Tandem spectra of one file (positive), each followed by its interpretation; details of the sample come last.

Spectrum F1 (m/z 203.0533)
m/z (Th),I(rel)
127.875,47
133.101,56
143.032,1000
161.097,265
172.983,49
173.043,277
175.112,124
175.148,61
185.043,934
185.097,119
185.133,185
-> Losses from the precursor: H2O to 185.043, CH2O to 173.043, C2H4O2 to 143.032. Formula candidates: C8H11O6+ (score 0.86, explains 49%). Top candidate: [M+H]+ of C8H10O6. Assuming C8H11O6+: fragments: 185.043 C8H9O5+, 173.043 C7H9O5+, 143.032 C6H7O4+. It comes off at 227 s.

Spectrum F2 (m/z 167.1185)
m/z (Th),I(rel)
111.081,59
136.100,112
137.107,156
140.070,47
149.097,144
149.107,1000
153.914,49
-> C9H15N2O+; most likely C9H14N2O as [M+H]+. No structure assigned. (p = 0.83). It comes off at 425 s.
Peak formulas, by exact mass: 149.107: C9H13N2+; 137.107: C8H13N2+; 111.081: C7H11O+

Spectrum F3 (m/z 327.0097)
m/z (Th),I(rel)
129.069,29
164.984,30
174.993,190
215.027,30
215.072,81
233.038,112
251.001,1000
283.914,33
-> Best ion formula, uncertain: C9H19Cl3O4P+. It comes off at 322 s.

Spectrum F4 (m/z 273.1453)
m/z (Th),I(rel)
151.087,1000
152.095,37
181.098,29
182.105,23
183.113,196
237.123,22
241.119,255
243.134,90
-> Losses from the precursor: CH4O to 241.119. Formula candidates: C12H21N2O5+ (score 0.31, explains 100%). It comes off at 307 s.

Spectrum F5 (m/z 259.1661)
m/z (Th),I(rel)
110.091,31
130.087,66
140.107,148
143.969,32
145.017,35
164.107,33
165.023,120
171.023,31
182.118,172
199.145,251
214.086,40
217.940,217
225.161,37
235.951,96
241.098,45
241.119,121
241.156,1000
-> C12H23N2O4+; most likely C12H22N2O4 as [M+H]+. No structure assigned. (p = 0.81). It comes off at 517 s.
Peak formulas, by exact mass: 241.156: C12H21N2O3+; 199.145: C10H19N2O2+

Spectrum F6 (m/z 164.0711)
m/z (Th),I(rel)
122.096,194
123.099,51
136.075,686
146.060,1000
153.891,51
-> C9H10NO2+; most likely C9H9NO2 as [M+H]+. No structure assigned. (p = 0.81). It comes off at 673 s.
Ranked candidates for C9H9NO2 [M+H]+: 3-hydroxy-3-methyloxindole, CC1(O)C(=O)Nc2ccccc21 0.06; 6H-quinolizine-1,8-diol, OC1=CCN2C=CC=C(O)C2=C1 0.05; other 0.89
Peak formulas, by exact mass: 146.060: C9H8NO+; 136.075: C8H10NO+

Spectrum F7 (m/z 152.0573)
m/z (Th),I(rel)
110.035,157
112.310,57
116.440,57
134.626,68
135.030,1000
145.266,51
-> Ion formula C5H6N5O+; adduct and structure open. Class: Imidazopyrimidines. (p = 1.00). It comes off at 271 s.
Peak formulas, by exact mass: 135.030: C5H3N4O+; 110.035: C4H4N3O+

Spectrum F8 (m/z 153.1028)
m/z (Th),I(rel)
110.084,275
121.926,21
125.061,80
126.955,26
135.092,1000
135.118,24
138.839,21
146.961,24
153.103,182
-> Best ion formula, uncertain: C8H13N2O+. (p = 0.65). It comes off at 549 s.
Ranked candidates for C8H12N2O [M+H]+: (2,5-dimethyl-6-methylidene-1H-pyrazin-3-yl)methanol, C=C1NC(C)=C(CO)N=C1C 0.16; CC1CCn2nc(CO)cc21 0.04; other 0.80
Peak formulas, by exact mass: 153.103: C8H13N2O+ precursor; 135.092: C8H11N2+

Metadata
Sample origin: Actinomycetes
Study design: Actinomycete strains were extracted with different solvents and profiled by LC-MS/MS to mine peptides and other novel compounds. The design compares extracts of several strains and extraction fractions.
Extract: ethyl acetate
Study: T ISH SEVEN STRAIN MODELLING
MassIVE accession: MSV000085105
